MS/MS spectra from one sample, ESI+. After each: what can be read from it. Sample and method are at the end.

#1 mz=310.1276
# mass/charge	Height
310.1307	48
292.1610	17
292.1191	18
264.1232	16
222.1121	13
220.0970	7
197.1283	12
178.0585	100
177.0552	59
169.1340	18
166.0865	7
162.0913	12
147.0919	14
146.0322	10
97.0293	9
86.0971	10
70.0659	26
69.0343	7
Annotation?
C15H20NO6+; most likely C15H19NO6 as [M+H]+. No structure assigned. Retention 7.1 min.

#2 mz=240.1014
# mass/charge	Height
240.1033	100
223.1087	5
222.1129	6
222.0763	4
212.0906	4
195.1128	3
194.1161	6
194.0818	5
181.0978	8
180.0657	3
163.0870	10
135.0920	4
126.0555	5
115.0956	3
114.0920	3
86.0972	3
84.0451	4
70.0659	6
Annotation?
Ion formula probably C15H14NO2+. Another ion of the same compound would help confirm this. Retention 7.1 min.

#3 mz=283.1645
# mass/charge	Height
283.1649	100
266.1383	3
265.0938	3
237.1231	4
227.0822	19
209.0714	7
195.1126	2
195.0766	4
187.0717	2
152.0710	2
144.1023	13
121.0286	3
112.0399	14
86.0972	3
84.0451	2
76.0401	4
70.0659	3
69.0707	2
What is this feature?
Ion formula probably C14H23N2O4+. A better scan would help confirm this. (p = 0.69). Retention 7.1 min.

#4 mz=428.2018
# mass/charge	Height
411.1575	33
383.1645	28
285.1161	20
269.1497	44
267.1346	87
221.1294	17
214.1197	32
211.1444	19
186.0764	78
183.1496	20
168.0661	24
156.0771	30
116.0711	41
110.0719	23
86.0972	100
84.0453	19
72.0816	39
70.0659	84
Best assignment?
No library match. No confident formula. Fragments with one fitting formula: 156.0771 C6H10N3O2+, 116.0711 C5H10NO2+, 86.0972 C5H12N+, 72.0816 C4H10N+, 70.0659 C4H8N+. Retention 7.1 min.

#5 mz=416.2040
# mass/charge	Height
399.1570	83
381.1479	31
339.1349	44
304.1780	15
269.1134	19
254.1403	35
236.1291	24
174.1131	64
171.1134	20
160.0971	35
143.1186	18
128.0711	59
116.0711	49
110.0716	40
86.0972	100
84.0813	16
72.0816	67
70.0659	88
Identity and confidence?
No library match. No confident formula. Fragments with one fitting formula: 174.1131 C8H16NO3+, 128.0711 C6H10NO2+, 86.0972 C5H12N+, 72.0816 C4H10N+, 70.0659 C4H8N+. Retention 7.1 min.

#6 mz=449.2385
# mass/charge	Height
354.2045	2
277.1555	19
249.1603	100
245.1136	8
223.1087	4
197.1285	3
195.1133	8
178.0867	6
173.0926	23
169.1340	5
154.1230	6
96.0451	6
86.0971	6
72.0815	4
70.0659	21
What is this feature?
C22H33N4O6+; most likely C22H32N4O6 as [M+H]+. No structure assigned. (p = 0.84). Retention 7.1 min.

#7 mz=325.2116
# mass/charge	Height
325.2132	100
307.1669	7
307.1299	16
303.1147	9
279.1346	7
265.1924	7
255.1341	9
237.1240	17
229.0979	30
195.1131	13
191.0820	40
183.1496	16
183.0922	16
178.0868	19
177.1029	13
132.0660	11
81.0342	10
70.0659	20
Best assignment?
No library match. No confident formula. Losses from the precursor: C2H4O2 to 265.1924. Fragments with one fitting formula: 132.0660 C5H10NO3+, 81.0342 C5H5O+, 70.0659 C4H8N+. Retention 7.1 min.

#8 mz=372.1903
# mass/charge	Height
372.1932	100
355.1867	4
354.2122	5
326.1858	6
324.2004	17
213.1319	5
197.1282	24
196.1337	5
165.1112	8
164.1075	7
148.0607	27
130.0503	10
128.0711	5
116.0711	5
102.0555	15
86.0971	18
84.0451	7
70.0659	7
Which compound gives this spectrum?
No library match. No confident formula. Losses from the precursor: CH2O2 to 326.1858. Fragments with one fitting formula: 130.0503 C5H8NO3+, 102.0555 C4H8NO2+, 86.0971 C5H12N+, 84.0451 C4H6NO+, 70.0659 C4H8N+. Retention 7.1 min.

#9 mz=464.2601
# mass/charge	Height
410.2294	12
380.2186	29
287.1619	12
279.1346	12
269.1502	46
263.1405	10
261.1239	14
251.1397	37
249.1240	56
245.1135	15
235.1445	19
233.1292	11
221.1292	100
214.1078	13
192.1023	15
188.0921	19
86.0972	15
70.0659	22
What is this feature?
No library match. Candidate ion formulas, none certain: C20H38N3O9+ 0.25. Losses from the precursor: 3 H2O to 410.2294. Fragments with one fitting formula: 86.0972 C5H12N+, 70.0659 C4H8N+. Retention 7.1 min.

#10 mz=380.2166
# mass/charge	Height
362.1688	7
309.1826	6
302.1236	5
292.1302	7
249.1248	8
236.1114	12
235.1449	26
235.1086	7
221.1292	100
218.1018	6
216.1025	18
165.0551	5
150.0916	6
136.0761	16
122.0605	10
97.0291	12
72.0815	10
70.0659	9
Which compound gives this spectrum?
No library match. No confident formula. Fragments with one fitting formula: 136.0761 C8H10NO+, 122.0605 C7H8NO+, 97.0291 C5H5O2+, 72.0815 C4H10N+, 70.0659 C4H8N+. Retention 7.1 min.

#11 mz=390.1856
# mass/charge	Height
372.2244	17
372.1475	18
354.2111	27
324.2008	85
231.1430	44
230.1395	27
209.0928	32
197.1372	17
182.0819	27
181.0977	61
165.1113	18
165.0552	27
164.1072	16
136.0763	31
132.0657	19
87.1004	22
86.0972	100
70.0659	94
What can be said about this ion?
Ion formula probably C16H28N3O8+. Another ion of the same compound would help confirm this. (p = 0.51). Retention 7.1 min.

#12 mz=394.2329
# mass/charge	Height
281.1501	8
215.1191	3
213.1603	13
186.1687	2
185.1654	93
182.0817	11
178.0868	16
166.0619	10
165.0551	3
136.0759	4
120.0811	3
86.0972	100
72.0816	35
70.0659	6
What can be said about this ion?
C20H32N3O5+; most likely C20H31N3O5 as [M+H]+. No structure assigned. Class: Polypeptides. (p = 0.98). Retention 7.1 min.
Chance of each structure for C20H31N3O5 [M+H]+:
- Ile-Val-Tyr, CCC(C)C(N)C(=O)NC(C(=O)NC(Cc1ccc(O)cc1)C(=O)O)C(C)C 6%
- Val-Ile-Tyr, CCC(C)C(NC(=O)C(N)C(C)C)C(=O)NC(Cc1ccc(O)cc1)C(=O)O 5%
- something else 89%

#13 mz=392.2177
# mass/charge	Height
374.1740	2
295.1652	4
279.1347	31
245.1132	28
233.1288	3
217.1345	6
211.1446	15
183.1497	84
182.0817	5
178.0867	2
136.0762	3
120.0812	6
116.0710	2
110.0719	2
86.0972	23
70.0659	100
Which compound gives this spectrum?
[M+H]+ of C20H29N3O5; a weak lead is Pro-Leu-Tyr, CC(C)CC(NC(=O)C1CCCN1)C(=O)NC(Cc1ccc(O)cc1)C(=O)O or something close to it. (p = 0.52). Retention 7.1 min.
Chance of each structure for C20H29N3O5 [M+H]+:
- Pro-Ile-Tyr, CCC(C)C(NC(=O)C1CCCN1)C(=O)NC(Cc1ccc(O)cc1)C(=O)O 25%
- Pro-Leu-Tyr, CC(C)CC(NC(=O)C1CCCN1)C(=O)NC(Cc1ccc(O)cc1)C(=O)O 6%
- something else 69%

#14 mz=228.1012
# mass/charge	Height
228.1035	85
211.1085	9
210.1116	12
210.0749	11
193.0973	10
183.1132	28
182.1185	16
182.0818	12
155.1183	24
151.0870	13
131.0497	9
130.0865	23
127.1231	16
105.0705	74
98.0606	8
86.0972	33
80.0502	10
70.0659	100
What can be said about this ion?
Ion formula probably C14H14NO2+. Retention 7.1 min.

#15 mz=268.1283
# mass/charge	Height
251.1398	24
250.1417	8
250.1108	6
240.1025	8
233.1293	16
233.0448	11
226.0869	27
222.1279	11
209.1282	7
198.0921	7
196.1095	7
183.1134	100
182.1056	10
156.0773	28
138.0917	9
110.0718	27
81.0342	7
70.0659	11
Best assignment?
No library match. Candidate ion formulas, none certain: C12H18N3O4+ 0.41. Fragments with one fitting formula: 156.0773 C6H10N3O2+, 138.0917 C8H12NO+, 110.0718 C5H8N3+, 81.0342 C5H5O+, 70.0659 C4H8N+. Retention 7.1 min.

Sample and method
Source given for the study: cereal vinegar sediment (food)
MS platform: Q Exactive HF-X
Preparation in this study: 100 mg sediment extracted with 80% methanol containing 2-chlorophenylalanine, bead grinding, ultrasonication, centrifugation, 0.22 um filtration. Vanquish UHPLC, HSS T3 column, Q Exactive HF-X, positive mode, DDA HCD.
Study design: Untargeted LC-MS/MS profiling of the metabolite composition of cereal vinegar sediment, a precipitate from traditional grain vinegar. Runs are replicate extracts of the same sediment in positive mode; the hepatoprotective mouse study is not part of these runs.
Method: positive mode, HSS T3, Q Exactive HF-X
Material: cereal vinegar sediment
Extract: 80% methanol
Dataset: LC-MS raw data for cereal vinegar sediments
